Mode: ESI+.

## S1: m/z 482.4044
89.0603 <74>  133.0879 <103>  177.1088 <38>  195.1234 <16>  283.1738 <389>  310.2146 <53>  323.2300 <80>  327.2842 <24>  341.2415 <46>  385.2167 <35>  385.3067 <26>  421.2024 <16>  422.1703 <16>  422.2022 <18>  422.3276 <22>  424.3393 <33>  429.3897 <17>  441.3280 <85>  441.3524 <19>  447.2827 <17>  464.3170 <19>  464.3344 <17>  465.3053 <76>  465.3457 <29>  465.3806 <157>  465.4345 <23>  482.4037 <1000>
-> The ion is C25H56NO7+. A better scan would help confirm this. Eluted at 189 s.

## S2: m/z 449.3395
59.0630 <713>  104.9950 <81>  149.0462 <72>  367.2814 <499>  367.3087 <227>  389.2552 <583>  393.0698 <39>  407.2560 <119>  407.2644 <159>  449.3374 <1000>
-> Best ion formula, uncertain: C26H45N2O4+. This ion alone may not settle the call. Eluted at 196 s.

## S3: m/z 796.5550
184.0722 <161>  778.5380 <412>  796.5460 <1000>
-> Likely formula C44H78NO9P ([M+H]+, ion C44H79NO9P+). Confidence 0.76. Eluted at 197 s.
Peak assignments: 796.5460 C44H79NO9P+ (precursor) | 778.5380 C44H77NO8P+ | 184.0722 C9H12O4+•

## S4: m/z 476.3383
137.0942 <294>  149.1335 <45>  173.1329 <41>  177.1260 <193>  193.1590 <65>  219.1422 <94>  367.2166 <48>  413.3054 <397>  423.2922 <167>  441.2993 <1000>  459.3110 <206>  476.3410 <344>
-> Likely formula C28H42O5 ([M+NH4]+, ion C28H46NO5+). Confidence 0.82. Eluted at 196 s.
Peak assignments: 476.3410 C28H46NO5+ (precursor) | 459.3110 C28H43O5+ | 441.2993 C28H41O4+ | 423.2922 C28H39O3+ | 413.3054 C27H41O3+ | 193.1590 C13H21O+ | 173.1329 C13H17+ | 149.1335 C11H17+

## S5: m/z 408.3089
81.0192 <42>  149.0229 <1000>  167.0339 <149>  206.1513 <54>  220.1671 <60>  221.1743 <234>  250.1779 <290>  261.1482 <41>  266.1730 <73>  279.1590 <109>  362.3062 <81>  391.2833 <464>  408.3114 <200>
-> Likely formula C24H38O4 ([M+NH4]+, ion C24H42NO4+). Confidence 0.86. Eluted at 198 s.
Possible structures for C24H38O4 [M+NH4]+ (probability): 30% Bis(2-ethylhexyl) terephthalate, CCCCC(CC)COC(=O)c1ccc(C(=O)OCC(CC)CCCC)cc1 | 9% bis(2-ethylhexyl) benzene-1,3-dicarboxylate, CCCCC(CC)COC(=O)c1cccc(C(=O)OCC(CC)CCCC)c1 | 6% dioctyl benzene-1,4-dicarboxylate, CCCCCCCCOC(=O)c1ccc(C(=O)OCCCCCCCC)cc1 | 4% bis(6-methylheptyl) benzene-1,3-dicarboxylate, CC(C)CCCCCOC(=O)c1cccc(C(=O)OCCCCCC(C)C)c1 | 4% dioctyl benzene-1,3-dicarboxylate, CCCCCCCCOC(=O)c1cccc(C(=O)OCCCCCCCC)c1 | 47% something else
Peak assignments: 408.3114 C24H42NO4+ (precursor) | 391.2833 C24H39O4+ | 362.3062 C23H40NO2+ | 279.1590 C16H23O4+ | 221.1743 C11H25O4+ | 167.0339 C8H7O4+ | 149.0229 C8H5O3+ | 81.0192 CH5O4+

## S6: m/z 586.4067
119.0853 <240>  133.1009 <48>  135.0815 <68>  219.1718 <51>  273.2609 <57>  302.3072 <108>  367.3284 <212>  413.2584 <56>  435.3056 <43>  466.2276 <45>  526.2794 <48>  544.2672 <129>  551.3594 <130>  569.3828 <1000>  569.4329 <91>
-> Precursor loses NH3 to 569.3828. Low-mass fragments fit 135.0815 C9H11O+, 119.0853 C9H11+. No confident formula. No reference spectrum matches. Eluted at 199 s.

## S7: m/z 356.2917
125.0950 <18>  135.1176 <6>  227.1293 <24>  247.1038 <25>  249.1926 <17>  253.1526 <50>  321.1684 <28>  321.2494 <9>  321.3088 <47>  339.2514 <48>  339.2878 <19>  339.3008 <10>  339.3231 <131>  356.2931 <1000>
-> The ion is C22H39NNaO+. This ion alone may not settle the call. Eluted at 198 s.

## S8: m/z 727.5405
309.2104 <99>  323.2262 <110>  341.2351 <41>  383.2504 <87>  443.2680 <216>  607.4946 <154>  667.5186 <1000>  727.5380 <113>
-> Precursor loses C2H4O2 to 667.5186. Candidate ion formulas, none certain: C40H76N2O7P+, score 0.09. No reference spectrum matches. Eluted at 192 s.

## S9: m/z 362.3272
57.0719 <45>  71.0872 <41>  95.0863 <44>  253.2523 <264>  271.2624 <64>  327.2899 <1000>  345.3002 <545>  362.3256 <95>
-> Likely the lipid MG 17:0 (C20H40O4, [M+NH4]+). Confidence 0.83. Eluted at 190 s.
Peak assignments: 362.3256 C20H44NO4+ (precursor) | 345.3002 C20H41O4+ | 327.2899 C20H39O3+ | 271.2624 C17H35O2+ | 253.2523 C17H33O+ | 95.0863 C7H11+

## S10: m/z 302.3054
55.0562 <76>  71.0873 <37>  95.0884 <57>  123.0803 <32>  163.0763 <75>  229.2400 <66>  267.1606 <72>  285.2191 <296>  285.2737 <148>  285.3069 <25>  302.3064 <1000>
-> Best ion formula, uncertain: C18H40NO2+. Eluted at 193 s.

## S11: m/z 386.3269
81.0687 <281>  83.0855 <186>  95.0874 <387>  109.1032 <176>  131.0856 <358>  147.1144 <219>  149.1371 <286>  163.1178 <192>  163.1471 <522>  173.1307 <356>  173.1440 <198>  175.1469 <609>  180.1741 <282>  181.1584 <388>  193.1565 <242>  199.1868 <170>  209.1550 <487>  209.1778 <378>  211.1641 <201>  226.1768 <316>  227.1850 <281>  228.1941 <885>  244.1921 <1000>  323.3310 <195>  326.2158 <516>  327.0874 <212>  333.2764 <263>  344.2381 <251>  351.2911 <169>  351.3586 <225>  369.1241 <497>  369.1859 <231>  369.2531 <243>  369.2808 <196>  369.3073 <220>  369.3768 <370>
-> Precursor loses H2O + NH3 to 351.2911. Low-mass fragments fit 131.0856 C10H11+, 83.0855 C6H11+. No confident formula. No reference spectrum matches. Eluted at 188 s.

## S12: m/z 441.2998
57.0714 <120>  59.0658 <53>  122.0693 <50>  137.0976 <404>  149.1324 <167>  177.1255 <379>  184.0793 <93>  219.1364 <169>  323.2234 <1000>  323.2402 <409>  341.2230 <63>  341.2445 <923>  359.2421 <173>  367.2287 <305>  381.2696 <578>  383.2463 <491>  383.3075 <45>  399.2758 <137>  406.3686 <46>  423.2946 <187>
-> Low-mass fragments fit 149.1324 C11H17+, 137.0976 C9H13O+. No confident formula. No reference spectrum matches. Eluted at 193 s.

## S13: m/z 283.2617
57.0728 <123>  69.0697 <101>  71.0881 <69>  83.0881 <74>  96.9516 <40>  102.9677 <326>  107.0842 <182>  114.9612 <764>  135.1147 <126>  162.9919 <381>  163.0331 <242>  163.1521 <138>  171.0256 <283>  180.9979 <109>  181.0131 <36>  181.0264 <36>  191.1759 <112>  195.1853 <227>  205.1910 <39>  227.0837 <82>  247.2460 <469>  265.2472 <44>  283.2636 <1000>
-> Best ion formula, uncertain: C18H35O2+. A better scan would help confirm this. Some main peaks are unassigned, so the spectrum may be mixed. Eluted at 187 s.

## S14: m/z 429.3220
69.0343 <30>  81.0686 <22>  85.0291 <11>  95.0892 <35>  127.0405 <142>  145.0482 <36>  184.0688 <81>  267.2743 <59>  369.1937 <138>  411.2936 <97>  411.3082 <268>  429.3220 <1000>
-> Best ion formula, uncertain: C24H45O6+. A better scan would help confirm this. Eluted at 186 s.

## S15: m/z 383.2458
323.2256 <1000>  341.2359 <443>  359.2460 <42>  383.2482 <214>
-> Precursor loses C2H2O to 341.2359, C2H4O2 to 323.2256. No confident formula. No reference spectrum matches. Eluted at 188 s.

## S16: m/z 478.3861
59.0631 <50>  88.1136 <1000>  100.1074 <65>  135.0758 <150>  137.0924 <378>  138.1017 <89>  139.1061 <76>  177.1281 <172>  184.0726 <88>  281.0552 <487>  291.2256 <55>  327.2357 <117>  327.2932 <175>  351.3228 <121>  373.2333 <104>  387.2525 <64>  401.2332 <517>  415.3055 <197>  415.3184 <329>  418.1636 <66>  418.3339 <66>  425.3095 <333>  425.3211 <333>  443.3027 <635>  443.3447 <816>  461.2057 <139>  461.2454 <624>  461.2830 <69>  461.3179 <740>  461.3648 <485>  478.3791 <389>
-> Best ion formula, uncertain: C29H52NO4+. A better scan would help confirm this. Eluted at 189 s.

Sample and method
Sample origin: Rattus norvegicus
Feeding state: Fast
Time: 52 weeks of diet
Method: reversed phase LC-QTOF
Genotype: high capacity runner
Material: plasma
Treatment: caloric restriction 40%
Title: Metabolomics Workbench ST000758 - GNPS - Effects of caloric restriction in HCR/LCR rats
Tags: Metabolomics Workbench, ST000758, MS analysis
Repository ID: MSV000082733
